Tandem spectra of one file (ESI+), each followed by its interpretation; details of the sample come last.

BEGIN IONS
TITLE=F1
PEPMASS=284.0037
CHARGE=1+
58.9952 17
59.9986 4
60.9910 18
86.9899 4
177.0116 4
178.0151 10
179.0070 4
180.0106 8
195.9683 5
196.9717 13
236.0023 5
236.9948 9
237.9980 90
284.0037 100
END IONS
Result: Formula candidates: C11H10NO4S2+ 0.15. Losses from the precursor: CH2O2 to 237.9980. RT = 2.6 min

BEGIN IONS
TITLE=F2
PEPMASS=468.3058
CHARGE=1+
70.0652 17 C4H8N+
86.0964 15 C5H12N+
110.0713 93 C5H8N3+
120.0808 13 C8H10N+
136.0756 12 C8H10NO+
156.0767 41 C6H10N3O2+
211.1230 23 C14H15N2+
225.1386 15 C15H17N2+
269.1282 11
270.1366 11
285.1597 46
343.1649 43
344.1721 100
468.3069 60 C24H42N3O6+ precursor
END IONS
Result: Best ion formula, uncertain: C24H42N3O6+. This scan alone may not settle the call. Confidence 0.74. RT = 2.6 min

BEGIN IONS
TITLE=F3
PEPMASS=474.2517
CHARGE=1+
58.9953 15 C2H3S+
70.0652 38 C4H8N+
71.0856 18 C5H11+
72.0808 22 C4H10N+
85.0106 17 C4H5S+
86.0058 30 C3H4NS+
86.0964 41 C5H12N+
102.0373 16 C4H8NS+
120.0807 20 C8H10N+
131.0162 16 C5H7O2S+
132.0114 100 C4H6NO2S+
148.0426 71 C5H10NO2S+
438.2307 29 C23H36NO5S+ (2 H2O lost)
456.2404 22 C23H38NO6S+ (H2O lost)
END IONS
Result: C23H40NO7S+; most likely C23H39NO7S as [M+H]+. No structure assigned. Confidence 0.72. RT = 2.7 min

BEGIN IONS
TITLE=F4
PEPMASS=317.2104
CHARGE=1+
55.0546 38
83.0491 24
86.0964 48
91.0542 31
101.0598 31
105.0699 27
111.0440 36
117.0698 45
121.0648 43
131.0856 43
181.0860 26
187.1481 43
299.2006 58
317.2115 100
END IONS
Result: Losses from the precursor: H2O to 299.2006. Small ions: 131.0856 C10H11+, 121.0648 C8H9O+, 117.0698 C9H9+, 111.0440 C6H7O2+, 105.0699 C8H9+, 101.0598 C5H9O2+, 91.0542 C7H7+, 86.0964 C5H12N+, 83.0491 C5H7O+, 55.0546 C4H7+. Possible markers: 91.0542 (benzyl or tropylium), 86.0964 (leucine or isoleucine immonium). RT = 2.7 min

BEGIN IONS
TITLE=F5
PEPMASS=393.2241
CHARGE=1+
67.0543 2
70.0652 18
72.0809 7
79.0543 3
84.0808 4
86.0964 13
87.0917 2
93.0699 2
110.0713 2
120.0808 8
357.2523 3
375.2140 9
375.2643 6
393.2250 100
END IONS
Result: Formula candidates: C18H29N6O4+ 0.88. Top candidate: [M+H]+ of C18H28N6O4. Assuming C18H29N6O4+: main product ions: 375.2140 C18H27N6O3+, 120.0808 C8H10N+, 110.0713 C5H8N3+, 93.0699 C7H9+, 87.0917 C4H11N2+, 86.0964 C5H12N+, 84.0808 C5H10N+, 79.0543 C6H7+, 72.0809 C4H10N+, 70.0652 C4H8N+, 67.0543 C5H7+. Losses from the precursor: H2O to 375.2140. RT = 2.7 min

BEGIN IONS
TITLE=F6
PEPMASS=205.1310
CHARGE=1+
72.0808 2 C4H10N+
72.9370 1
113.9638 6
118.0651 5 C8H8N+ (C2H10NNaO lost)
120.0805 2
131.0856 2
132.0808 2
144.0811 3
145.1010 2
146.0601 13
164.0168 2
178.1203 54 C9H17NNaO+ (HCN lost)
188.0705 15
205.1313 100 C10H18N2NaO+ precursor
END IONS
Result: Best ion formula, uncertain: C10H18N2NaO+. Confidence 0.77. RT = 2.7 min

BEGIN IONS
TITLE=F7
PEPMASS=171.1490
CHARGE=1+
55.0546 28 C4H7+
69.0700 12 C5H9+
72.0444 92 C3H6NO+ (C6H13N lost)
72.0808 25 C4H10N+ (C5H9NO lost)
83.0855 26 C6H11+ (C3H8N2O lost)
84.0444 45 C4H6NO+ (C5H13N lost)
86.0964 38 C5H12N+ (C4H7NO lost)
89.0709 77 C3H9N2O+ (C6H10 lost)
107.0855 6 C8H11+ (CH8N2O lost)
111.0804 6 C7H11O+ (C2H8N2 lost)
125.0961 8 C8H13O+ (CH6N2 lost)
130.0499 28
143.1177 9 C7H15N2O+ (C2H4 lost)
171.1491 100 C9H19N2O+ precursor
END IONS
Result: C9H19N2O+; most likely C9H18N2O as [M+H]+. No structure assigned. Confidence 0.77. RT = 2.7 min.
Structure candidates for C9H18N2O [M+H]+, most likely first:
  3-Cyclohexyl-1,1-dimethylurea, CN(C)C(=O)NC1CCCCC1: 41%
  none of these: 59%

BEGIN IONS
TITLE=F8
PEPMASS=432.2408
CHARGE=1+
55.0545 24 C4H7+
67.0543 30 C5H7+
69.0700 33 C5H9+
70.0652 28 C4H8N+
81.0699 29 C6H9+
85.0284 100 C4H5O2+
86.0964 31 C5H12N+
95.0855 23 C7H11+
100.0216 34 C4H6NS+
146.0271 46 C5H8NO2S+
216.1053 46 C10H18NO2S+
293.2112 60 C18H29O3+
414.2311 62 C21H36NO5S+ (H2O lost)
432.2399 78 C21H38NO6S+ precursor
END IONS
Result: Best ion formula, uncertain: C21H38NO6S+. This scan alone may not settle the call. Confidence 0.71. RT = 2.7 min

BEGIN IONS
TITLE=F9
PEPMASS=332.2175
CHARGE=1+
55.0546 6 C4H7+
60.0446 27 C2H6NO+
70.0652 10 C4H8N+
72.0808 49 C4H10N+
74.0601 20 C3H8NO+
85.0284 14 C4H5O2+
86.0964 76 C5H12N+
87.0553 7 C3H7N2O+
120.0807 6 C8H10N+
128.1069 18 C7H14NO+
132.1018 9 C6H14NO2+
173.1285 100 C8H17N2O2+
201.1235 50 C9H17N2O3+
233.1498 12 C10H21N2O4+ (C5H9NO lost)
END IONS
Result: C15H30N3O5+; most likely C15H29N3O5 as [M+H]+. No structure assigned. Confidence 0.95. RT = 2.7 min.
Structure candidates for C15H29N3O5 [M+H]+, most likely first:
  Thr-Val-Leu, CC(C)CC(NC(=O)C(NC(=O)C(N)C(C)O)C(C)C)C(=O)O: 20%
  Thr-Val-Ile, CCC(C)C(NC(=O)C(NC(=O)C(N)C(C)O)C(C)C)C(=O)O: 14%
  none of these: 66%

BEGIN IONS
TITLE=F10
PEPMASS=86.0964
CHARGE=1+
53.0026 3
56.0497 2 C3H6N+ (C2H6 lost)
57.0577 4
58.0654 8 C3H8N+ (C2H4 lost)
68.0496 3
69.0336 15
69.0700 22 C5H9+ (NH3 lost)
86.0964 100 C5H12N+ precursor
END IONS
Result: C5H12N+; most likely C5H11N as [M+H]+. No structure assigned. Confidence 0.80. RT = 2.7 min.
Structure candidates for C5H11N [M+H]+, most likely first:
  pentan-2-imine, CCCC(C)=N: 6%
  Piperidine, C1CCNCC1: 6%
  none of these: 88%

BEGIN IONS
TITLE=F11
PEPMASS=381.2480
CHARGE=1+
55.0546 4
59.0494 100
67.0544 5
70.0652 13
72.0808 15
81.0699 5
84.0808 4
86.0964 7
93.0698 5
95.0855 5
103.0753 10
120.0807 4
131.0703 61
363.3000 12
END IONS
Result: Small ions: 131.0703 C6H11O3+, 103.0753 C5H11O2+, 86.0964 C5H12N+, 81.0699 C6H9+, 72.0808 C4H10N+, 70.0652 C4H8N+, 67.0544 C5H7+, 59.0494 C3H7O+. RT = 2.7 min

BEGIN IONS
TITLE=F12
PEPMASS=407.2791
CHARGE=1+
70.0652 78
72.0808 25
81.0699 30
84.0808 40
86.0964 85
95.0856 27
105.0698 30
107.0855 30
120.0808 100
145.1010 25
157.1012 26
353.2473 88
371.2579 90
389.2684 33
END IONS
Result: Losses from the precursor: H2O to 389.2684, 2 H2O to 371.2579, 3 H2O to 353.2473. Small ions: 157.1012 C12H13+, 145.1010 C11H13+, 120.0808 C8H10N+, 107.0855 C8H11+, 105.0698 C8H9+, 95.0856 C7H11+, 86.0964 C5H12N+, 84.0808 C5H10N+, 81.0699 C6H9+, 72.0808 C4H10N+, 70.0652 C4H8N+. Possible markers: 120.0808 (phenylalanine immonium), 86.0964 (leucine or isoleucine immonium), 84.0808 (lysine or pipecolate immonium). RT = 2.7 min

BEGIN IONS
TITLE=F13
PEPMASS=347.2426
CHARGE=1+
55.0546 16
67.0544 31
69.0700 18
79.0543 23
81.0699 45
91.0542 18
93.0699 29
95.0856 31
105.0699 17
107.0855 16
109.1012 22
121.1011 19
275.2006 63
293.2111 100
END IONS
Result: Losses from the precursor: 3 H2O to 293.2111. Small ions: 121.1011 C9H13+, 109.1012 C8H13+, 107.0855 C8H11+, 105.0699 C8H9+, 95.0856 C7H11+, 93.0699 C7H9+, 91.0542 C7H7+, 81.0699 C6H9+, 79.0543 C6H7+, 69.0700 C5H9+, 67.0544 C5H7+, 55.0546 C4H7+. Possible markers: 91.0542 (benzyl or tropylium). RT = 2.7 min

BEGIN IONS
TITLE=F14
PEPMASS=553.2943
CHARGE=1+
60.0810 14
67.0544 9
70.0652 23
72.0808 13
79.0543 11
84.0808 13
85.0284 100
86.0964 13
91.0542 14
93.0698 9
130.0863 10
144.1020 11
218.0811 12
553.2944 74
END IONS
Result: Formula candidates: C28H45N2O7S+ 0.63. Assuming C28H45N2O7S+: assigned ions: 218.0811 C12H12NO3+, 144.1020 C7H14NO2+, 130.0863 C6H12NO2+, 93.0698 C7H9+, 91.0542 C7H7+, 86.0964 C5H12N+, 85.0284 C4H5O2+, 84.0808 C5H10N+, 79.0543 C6H7+, 72.0808 C4H10N+, 70.0652 C4H8N+, 67.0544 C5H7+, 60.0810 C3H10N+. RT = 2.8 min

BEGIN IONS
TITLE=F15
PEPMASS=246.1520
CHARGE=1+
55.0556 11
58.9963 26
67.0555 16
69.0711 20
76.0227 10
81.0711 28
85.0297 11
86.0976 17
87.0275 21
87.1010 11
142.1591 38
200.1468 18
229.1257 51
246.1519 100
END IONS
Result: Tentatively 2-octyl-1,3-thiazolidine-4-carboxylic acid, CCCCCCCCC1NC(C(=O)O)CS1 (C12H23NO2S, [M+H]+). RT = 2.8 min

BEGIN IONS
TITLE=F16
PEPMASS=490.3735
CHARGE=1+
55.0545 3
57.0338 6 C3H5O+
60.0810 11 C3H10N+
67.0544 3
69.0700 3
70.0652 8 C4H8N+
72.0808 3
81.0699 3
84.0808 3
85.0284 100 C4H5O2+
86.0964 9 C5H12N+
95.0855 3
144.1019 3
490.3743 67 C26H52NO7+ precursor
END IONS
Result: A weak lead: CAR 19:0;O3, C26H51NO7, [M+H]+. Confidence 0.72. RT = 2.8 min

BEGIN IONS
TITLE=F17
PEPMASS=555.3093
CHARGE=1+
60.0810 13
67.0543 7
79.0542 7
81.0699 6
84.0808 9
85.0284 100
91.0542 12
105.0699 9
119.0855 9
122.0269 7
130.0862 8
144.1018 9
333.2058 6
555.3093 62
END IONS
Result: Formula candidates: C28H47N2O7S+ 0.57. Assuming C28H47N2O7S+: fragments: 333.2058 C20H29O4+, 144.1018 C7H14NO2+, 130.0862 C6H12NO2+, 122.0269 C3H8NO2S+, 119.0855 C9H11+, 105.0699 C8H9+, 91.0542 C7H7+, 85.0284 C4H5O2+, 84.0808 C5H10N+, 81.0699 C6H9+, 79.0542 C6H7+, 67.0543 C5H7+, 60.0810 C3H10N+. RT = 2.8 min

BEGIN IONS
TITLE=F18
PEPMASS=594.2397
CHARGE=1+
120.0808 19 C8H10N+
126.0219 59 C2H8NO3S+
180.1020 40 C10H14NO2+
181.1054 17
285.1596 28
286.1630 29 C18H24NS+
301.1549 18
302.1580 17 C18H24NOS+
335.2367 37 C24H31O+
343.1649 35
344.1710 100
345.1759 80 C13H29O10+
460.2516 31
478.2621 60
END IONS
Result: C26H44NO10S2+; most likely C26H43NO10S2 as [M+H]+. No structure assigned. Confidence 0.72. RT = 2.8 min

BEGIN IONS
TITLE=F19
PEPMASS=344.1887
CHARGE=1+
67.0544 13 C5H7+
70.0652 21 C4H8N+
72.0808 56 C4H10N+
79.0543 14 C6H7+
81.0699 20 C6H9+
85.0284 16 C4H5O2+
86.0964 100 C5H12N+
95.0855 20 C7H11+
185.1650 41
213.1598 29
222.1852 28 C14H24NO+
223.1693 16 C14H23O2+
239.1463 40 C14H23OS+
344.1899 57 C17H30NO4S+ precursor
END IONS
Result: Best ion formula, uncertain: C17H30NO4S+. This scan alone may not settle the call. Confidence 0.76. RT = 2.8 min

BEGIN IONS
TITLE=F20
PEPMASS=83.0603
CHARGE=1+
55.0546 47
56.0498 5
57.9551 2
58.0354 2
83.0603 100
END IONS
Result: C4H7N2+; most likely C4H6N2 as [M+H]+. No structure assigned. RT = 2.9 min

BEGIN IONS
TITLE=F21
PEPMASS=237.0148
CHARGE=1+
61.0109 49 C2H5S+
81.0698 7
86.0059 38 C3H4NS+
93.0699 5
95.0855 7
120.0808 10
135.0803 6
152.0164 89 C7H6NOS+ (C3H3NS lost)
164.0164 7 C8H6NOS+ (C2H3NS lost)
177.0116 64 C8H5N2OS+ (C2H4S lost)
177.1272 6
191.0273 16 C9H7N2OS+ (CH2S lost)
193.9729 50
237.0152 100 C10H9N2OS2+ precursor
END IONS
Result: Tentatively 2-(4,5-dihydro-1,3-thiazol-2-yl)-1,3-benzothiazol-6-ol, Oc1ccc2nc(C3=NCCS3)sc2c1 (C10H8N2OS2, [M+H]+). Confidence 0.51. RT = 2.9 min.
Structure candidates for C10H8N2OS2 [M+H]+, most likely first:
  2-(4,5-dihydro-1,3-thiazol-2-yl)-1,3-benzothiazol-6-ol, Oc1ccc2nc(C3=NCCS3)sc2c1: 51%
  2-(4,5-dihydro-1,3-thiazol-2-yl)-1,2-benzothiazol-3-one, O=c1c2ccccc2sn1C1=NCCS1: 4%
  2-(4,5-dihydro-1,3-thiazol-2-yl)-1,3-benzothiazol-4-ol, Oc1cccc2sc(C3=NCCS3)nc12: 4%
  none of these: 41%

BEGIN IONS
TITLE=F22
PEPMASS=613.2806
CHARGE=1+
119.0854 12 C9H11+
126.0219 68 C2H8NO3S+
157.1011 14 C12H13+
199.1481 15 C15H19+
208.0636 14 C7H14NO4S+
209.1324 23
213.1635 12 C16H21+
227.1431 17 C16H19O+
319.2419 23
337.2523 35
462.2670 100
480.2773 46
498.2885 30
516.2987 14 C26H46NO7S+ (H3NO3S lost)
END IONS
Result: Ion formula C26H49N2O10S2+; adduct and structure open. Confidence 0.97. RT = 2.9 min

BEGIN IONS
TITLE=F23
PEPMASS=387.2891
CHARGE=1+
81.0699 39 C6H9+
93.0699 30 C7H9+
95.0855 29 C7H11+
105.0699 34 C8H9+
107.0855 31 C8H11+
119.0855 34 C9H11+
133.1012 34 C10H13+
145.1012 24 C11H13+
147.1167 33 C11H15+
159.1167 42 C12H15+
161.1324 28 C12H17+
337.2525 28 C24H33O+ (CH6O2 lost)
369.2786 100 C25H37O2+ (H2O lost)
387.2907 35 C25H39O3+ precursor
END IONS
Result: Likely COC(=O)CCC(C)C1CCC2C3C(O)C(O)C4CC(O)CCC4(C)C3CCC12C or a close isomer (C25H42O5, [M+H-2H2O]+). Likely class: Steroids and steroid derivatives. Confidence 0.83. RT = 2.9 min.
Structure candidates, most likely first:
  COC(=O)CCC(C)C1CCC2C3C(O)C(O)C4CC(O)CCC4(C)C3CCC12C as [M+H-2H2O]+: 23%
  COC(=O)CCC(C)C1CCC2C3C(O)CC4(O)CC(O)CCC4(C)C3CCC12C as [M+H-2H2O]+: 8%
  COC(=O)CCC(C)C1CCC2C3CC(=O)C4CC(O)CCC4(C)C3CCC12C as [M+H-H2O]+: 4%
  none of these: 65%

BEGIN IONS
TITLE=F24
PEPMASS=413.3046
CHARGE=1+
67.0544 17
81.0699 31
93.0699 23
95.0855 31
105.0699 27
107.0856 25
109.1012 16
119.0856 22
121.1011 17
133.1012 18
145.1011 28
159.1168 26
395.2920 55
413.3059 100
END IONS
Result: Small ions: 159.1168 C12H15+, 145.1011 C11H13+, 133.1012 C10H13+, 121.1011 C9H13+, 119.0856 C9H11+, 109.1012 C8H13+, 107.0856 C8H11+, 105.0699 C8H9+, 95.0855 C7H11+, 93.0699 C7H9+, 81.0699 C6H9+, 67.0544 C5H7+. RT = 2.9 min

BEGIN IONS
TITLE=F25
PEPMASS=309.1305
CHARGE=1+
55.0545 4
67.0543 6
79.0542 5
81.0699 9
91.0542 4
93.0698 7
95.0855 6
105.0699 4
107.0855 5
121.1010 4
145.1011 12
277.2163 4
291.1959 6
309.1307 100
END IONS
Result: Small ions: 145.1011 C11H13+, 121.1010 C9H13+, 107.0855 C8H11+, 105.0699 C8H9+, 95.0855 C7H11+, 93.0698 C7H9+, 91.0542 C7H7+, 81.0699 C6H9+, 79.0542 C6H7+, 67.0543 C5H7+, 55.0545 C4H7+. Possible markers: 91.0542 (benzyl or tropylium). RT = 2.9 min

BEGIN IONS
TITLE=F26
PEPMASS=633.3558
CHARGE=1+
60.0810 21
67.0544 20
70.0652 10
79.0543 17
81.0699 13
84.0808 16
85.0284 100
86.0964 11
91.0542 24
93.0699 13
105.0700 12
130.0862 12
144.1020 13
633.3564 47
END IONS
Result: Formula candidates: C34H53N2O7S+ 0.30. Small ions: 144.1020 C7H14NO2+, 130.0862 C6H12NO2+, 105.0700 C8H9+, 93.0699 C7H9+, 91.0542 C7H7+, 86.0964 C5H12N+, 85.0284 C4H5O2+, 84.0808 C5H10N+, 81.0699 C6H9+, 79.0543 C6H7+, 70.0652 C4H8N+, 67.0544 C5H7+, 60.0810 C3H10N+. Possible markers: 91.0542 (benzyl or tropylium), 85.0284 (the acylcarnitine marker), 84.0808 (lysine or pipecolate immonium). RT = 2.9 min

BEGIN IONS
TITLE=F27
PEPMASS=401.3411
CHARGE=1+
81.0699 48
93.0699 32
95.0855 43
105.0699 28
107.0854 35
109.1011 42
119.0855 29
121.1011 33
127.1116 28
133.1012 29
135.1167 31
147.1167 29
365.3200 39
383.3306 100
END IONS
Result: Losses from the precursor: H2O to 383.3306, 2 H2O to 365.3200. Small ions: 147.1167 C11H15+, 135.1167 C10H15+, 133.1012 C10H13+, 127.1116 C8H15O+, 121.1011 C9H13+, 119.0855 C9H11+, 109.1011 C8H13+, 107.0854 C8H11+, 105.0699 C8H9+, 95.0855 C7H11+, 93.0699 C7H9+, 81.0699 C6H9+. RT = 2.9 min

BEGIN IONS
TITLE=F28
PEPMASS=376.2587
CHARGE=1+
57.0701 34 C4H9+ (*C(C)(C)C)
125.0708 4 C6H9N2O+
126.0548 4 C6H8NO2+
208.1444 2 C11H18N3O+
209.1283 10 C11H17N2O2+
210.1122 1
218.1286 4 C12H16N3O+
219.1127 2 C12H15N2O2+
275.1752 7 C16H23N2O2+ (*c1cc(NC(=O)C(C)(C)C)cc(NC(=O)C(C)(C)C)c1)
292.2017 8 C16H26N3O2+ (*Nc1cc(NC(=O)C(C)(C)C)cc(NC(=O)C(C)(C)C)c1)
293.1857 7 C16H25N2O3+ (C5H9N lost)
302.1859 17 C17H24N3O2+ (C4H10O lost)
358.2447 1
376.2588 100 C21H34N3O3+ precursor
END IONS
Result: Likely CC(C)(C)C(=O)Nc1cc(NC(=O)C(C)(C)C)cc(NC(=O)C(C)(C)C)c1 (C21H33N3O3, [M+H]+). Confidence 0.75. RT = 2.9 min.
Structure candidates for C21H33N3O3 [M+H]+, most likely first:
  CC(C)(C)C(=O)Nc1cc(NC(=O)C(C)(C)C)cc(NC(=O)C(C)(C)C)c1: 75%
  none of these: 25%

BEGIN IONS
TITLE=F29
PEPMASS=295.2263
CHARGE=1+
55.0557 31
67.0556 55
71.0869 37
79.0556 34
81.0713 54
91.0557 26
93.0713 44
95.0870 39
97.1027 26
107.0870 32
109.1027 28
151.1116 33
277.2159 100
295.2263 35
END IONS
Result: Losses from the precursor: H2O to 277.2159. Small ions: 151.1116 C10H15O+. RT = 2.9 min

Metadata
Sample origin: Mus musculus
MS platform: Q Exactive
Study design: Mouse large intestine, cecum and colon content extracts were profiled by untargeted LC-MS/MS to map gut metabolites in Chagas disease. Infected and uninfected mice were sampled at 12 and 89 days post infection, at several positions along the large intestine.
Run details: health: healthy; treatment: uninfected control; time: 89 days post infection; method: reverse phase C8, positive ESI, Q Exactive Plus, ddMS2; material: cecum tissue
Dataset: Mice GIMap Large-Intestine Positive
